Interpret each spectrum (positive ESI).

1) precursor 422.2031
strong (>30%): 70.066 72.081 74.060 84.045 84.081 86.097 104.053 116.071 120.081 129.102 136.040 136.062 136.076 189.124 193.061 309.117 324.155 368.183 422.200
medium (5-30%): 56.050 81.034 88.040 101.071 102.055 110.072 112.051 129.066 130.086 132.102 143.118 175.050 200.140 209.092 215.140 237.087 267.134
By mass alone: 86.097 C5H12N+, 84.081 C5H10N+, 84.045 C4H6NO+, 72.081 C4H10N+, 70.066 C4H8N+. Possible markers: 86.097 (leucine or isoleucine immonium), 84.081 (lysine or pipecolate immonium), 84.045 (glutamate or glutamine fragment). Candidate ion formulas, none certain: C19H28N5O6+, score 0.19. RT 1.4 min.

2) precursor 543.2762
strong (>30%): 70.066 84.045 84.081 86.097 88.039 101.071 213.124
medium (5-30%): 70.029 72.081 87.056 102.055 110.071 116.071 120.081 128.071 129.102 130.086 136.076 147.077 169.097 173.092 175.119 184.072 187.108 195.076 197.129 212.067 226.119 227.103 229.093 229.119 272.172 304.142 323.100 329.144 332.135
By mass alone: 101.071 C4H9N2O+, 88.039 C3H6NO2+, 86.097 C5H12N+, 84.081 C5H10N+, 70.066 C4H8N+. Possible markers: 84.081 (lysine or pipecolate immonium), 70.066 (proline immonium). RT 1.5 min.

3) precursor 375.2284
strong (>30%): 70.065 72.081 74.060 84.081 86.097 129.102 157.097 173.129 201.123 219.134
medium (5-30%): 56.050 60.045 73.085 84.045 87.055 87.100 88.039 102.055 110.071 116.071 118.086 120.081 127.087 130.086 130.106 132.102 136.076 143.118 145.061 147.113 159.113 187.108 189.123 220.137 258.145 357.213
By mass alone: 86.097 C5H12N+, 84.081 C5H10N+, 74.060 C3H8NO+, 72.081 C4H10N+, 70.065 C4H8N+. Possible markers: 86.097 (leucine or isoleucine immonium), 84.081 (lysine or pipecolate immonium), 70.065 (proline immonium). Candidate ion formulas, none certain: C21H31N2O4+, score 0.38. RT 1.6 min.

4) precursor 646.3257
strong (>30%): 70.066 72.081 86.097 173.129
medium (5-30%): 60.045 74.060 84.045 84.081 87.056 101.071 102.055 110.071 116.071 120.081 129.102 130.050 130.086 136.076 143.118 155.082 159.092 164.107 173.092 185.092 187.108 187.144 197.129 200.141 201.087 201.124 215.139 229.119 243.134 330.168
By mass alone: 102.055 C4H8NO2+, 86.097 C5H12N+, 84.081 C5H10N+, 72.081 C4H10N+, 70.066 C4H8N+. Possible markers: 86.097 (leucine or isoleucine immonium), 84.081 (lysine or pipecolate immonium), 70.066 (proline immonium). RT 2.1 min.

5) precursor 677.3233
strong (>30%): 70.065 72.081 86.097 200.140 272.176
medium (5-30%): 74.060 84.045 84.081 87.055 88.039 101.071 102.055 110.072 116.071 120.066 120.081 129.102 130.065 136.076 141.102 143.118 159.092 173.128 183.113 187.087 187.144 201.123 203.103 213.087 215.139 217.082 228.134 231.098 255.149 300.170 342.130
By mass alone: 136.076 C8H10NO+, 86.097 C5H12N+, 84.081 C5H10N+, 72.081 C4H10N+, 70.065 C4H8N+. Possible markers: 136.076 (tyrosine immonium), 86.097 (leucine or isoleucine immonium), 84.081 (lysine or pipecolate immonium). Candidate ion formulas, none certain: C29H49N4O14+, score 0.16. RT 2.2 min.

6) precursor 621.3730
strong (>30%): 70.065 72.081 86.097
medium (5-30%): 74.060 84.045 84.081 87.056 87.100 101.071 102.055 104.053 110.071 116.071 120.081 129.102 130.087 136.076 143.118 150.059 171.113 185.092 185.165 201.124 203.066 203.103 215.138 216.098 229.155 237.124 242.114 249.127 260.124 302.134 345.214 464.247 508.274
By mass alone: 86.097 C5H12N+, 84.081 C5H10N+, 84.045 C4H6NO+, 72.081 C4H10N+, 70.065 C4H8N+. Possible markers: 86.097 (leucine or isoleucine immonium), 84.081 (lysine or pipecolate immonium), 70.065 (proline immonium). RT 2.3 min.

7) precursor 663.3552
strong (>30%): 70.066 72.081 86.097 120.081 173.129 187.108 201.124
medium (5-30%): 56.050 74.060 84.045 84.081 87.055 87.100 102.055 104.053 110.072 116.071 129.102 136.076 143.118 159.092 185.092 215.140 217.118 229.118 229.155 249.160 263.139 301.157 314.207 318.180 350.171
By mass alone: 116.071 C5H10NO2+, 86.097 C5H12N+, 84.081 C5H10N+, 72.081 C4H10N+, 70.066 C4H8N+. Possible markers: 86.097 (leucine or isoleucine immonium), 70.066 (proline immonium). RT 2.5 min.

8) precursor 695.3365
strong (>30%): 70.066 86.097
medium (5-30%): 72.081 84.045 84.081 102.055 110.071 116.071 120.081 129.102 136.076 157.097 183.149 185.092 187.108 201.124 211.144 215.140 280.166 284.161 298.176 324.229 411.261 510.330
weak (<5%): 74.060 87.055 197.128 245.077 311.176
By mass alone: 136.076 C8H10NO+, 86.097 C5H12N+, 84.081 C5H10N+, 72.081 C4H10N+, 70.066 C4H8N+. Possible markers: 86.097 (leucine or isoleucine immonium), 70.066 (proline immonium). RT 2.6 min.

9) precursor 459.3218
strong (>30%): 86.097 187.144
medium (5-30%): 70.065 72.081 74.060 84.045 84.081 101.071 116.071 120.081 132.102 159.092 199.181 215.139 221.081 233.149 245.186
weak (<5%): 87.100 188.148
By mass alone: 116.071 C5H10NO2+, 86.097 C5H12N+, 84.081 C5H10N+, 72.081 C4H10N+, 70.065 C4H8N+. Possible markers: 86.097 (leucine or isoleucine immonium), 70.065 (proline immonium). Candidate ion formulas, none certain: C27H43N2O4+, score 0.59. If right, neutral C27H42N2O4, [M+H]+. RT 2.7 min.

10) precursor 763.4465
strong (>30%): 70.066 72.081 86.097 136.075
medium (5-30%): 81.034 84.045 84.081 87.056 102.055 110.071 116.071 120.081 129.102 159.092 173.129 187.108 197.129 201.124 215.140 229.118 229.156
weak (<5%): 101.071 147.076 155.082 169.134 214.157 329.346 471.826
By mass alone: 86.097 C5H12N+, 84.081 C5H10N+, 84.045 C4H6NO+, 72.081 C4H10N+, 70.066 C4H8N+. Possible markers: 86.097 (leucine or isoleucine immonium), 84.081 (lysine or pipecolate immonium), 84.045 (glutamate or glutamine fragment). RT 2.7 min.

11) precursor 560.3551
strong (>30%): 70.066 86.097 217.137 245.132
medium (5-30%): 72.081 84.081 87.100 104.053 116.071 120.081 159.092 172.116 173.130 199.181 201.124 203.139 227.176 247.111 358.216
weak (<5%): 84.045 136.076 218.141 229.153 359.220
By mass alone: 116.071 C5H10NO2+, 86.097 C5H12N+, 84.081 C5H10N+, 72.081 C4H10N+, 70.066 C4H8N+. Possible markers: 86.097 (leucine or isoleucine immonium), 70.066 (proline immonium). RT 2.8 min.

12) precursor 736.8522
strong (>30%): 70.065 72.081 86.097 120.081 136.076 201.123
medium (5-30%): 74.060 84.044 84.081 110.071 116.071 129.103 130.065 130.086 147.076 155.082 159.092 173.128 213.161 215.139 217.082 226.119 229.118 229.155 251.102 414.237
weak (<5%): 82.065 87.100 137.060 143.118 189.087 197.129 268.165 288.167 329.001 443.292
By mass alone: 159.092 C10H11N2+, 86.097 C5H12N+, 84.081 C5H10N+, 72.081 C4H10N+, 70.065 C4H8N+. Possible markers: 159.092 (tryptophan immonium), 86.097 (leucine or isoleucine immonium), 84.081 (lysine or pipecolate immonium). RT 2.9 min.

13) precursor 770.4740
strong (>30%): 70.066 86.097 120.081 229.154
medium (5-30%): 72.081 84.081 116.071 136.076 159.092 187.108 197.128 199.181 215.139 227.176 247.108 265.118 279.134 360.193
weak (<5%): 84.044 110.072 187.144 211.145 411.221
By mass alone: 136.076 C8H10NO+, 86.097 C5H12N+, 84.081 C5H10N+, 72.081 C4H10N+, 70.066 C4H8N+. Possible markers: 136.076 (tyrosine immonium), 86.097 (leucine or isoleucine immonium), 70.066 (proline immonium). RT 3.0 min.

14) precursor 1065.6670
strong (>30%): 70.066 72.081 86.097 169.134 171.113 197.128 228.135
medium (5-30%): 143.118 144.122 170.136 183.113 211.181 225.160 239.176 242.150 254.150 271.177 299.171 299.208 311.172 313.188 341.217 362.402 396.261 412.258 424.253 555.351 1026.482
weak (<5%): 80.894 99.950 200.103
By mass alone: 171.113 C8H15N2O2+, 143.118 C7H15N2O+, 86.097 C5H12N+, 72.081 C4H10N+, 70.066 C4H8N+. Possible markers: 86.097 (leucine or isoleucine immonium), 70.066 (proline immonium). RT 3.4 min.

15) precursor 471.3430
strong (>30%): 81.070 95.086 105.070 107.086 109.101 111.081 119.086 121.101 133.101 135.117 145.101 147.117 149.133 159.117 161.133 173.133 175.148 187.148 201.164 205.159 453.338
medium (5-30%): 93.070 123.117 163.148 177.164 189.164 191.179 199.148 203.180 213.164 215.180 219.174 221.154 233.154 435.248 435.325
By mass alone: 147.117 C11H15+, 121.101 C9H13+, 109.101 C8H13+, 107.086 C8H11+, 95.086 C7H11+. Candidate ion formulas, none certain: C25H47N2O6+, score 0.43. RT 4.8 min.

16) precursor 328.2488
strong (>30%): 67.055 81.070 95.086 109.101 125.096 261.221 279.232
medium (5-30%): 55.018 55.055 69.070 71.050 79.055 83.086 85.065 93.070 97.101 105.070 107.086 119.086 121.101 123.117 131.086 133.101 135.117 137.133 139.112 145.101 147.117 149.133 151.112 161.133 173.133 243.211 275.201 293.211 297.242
Assigned ions: 125.096 C8H13O+, 123.117 C9H15+, 109.101 C8H13+, 95.086 C7H11+, 81.070 C6H9+, 67.055 C5H7+. Composition C18H34NO4+; not identified further. RT 5.1 min.

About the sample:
Sample origin: Mus musculus
MS platform: Q Exactive
Preparation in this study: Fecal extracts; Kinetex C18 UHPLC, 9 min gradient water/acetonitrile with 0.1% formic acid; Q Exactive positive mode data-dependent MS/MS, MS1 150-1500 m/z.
Strain: C57BL/6N
Material: feces
Method: C18 UHPLC, Q Exactive, positive mode
Dataset: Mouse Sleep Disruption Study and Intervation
Tags: Sleep Disruption
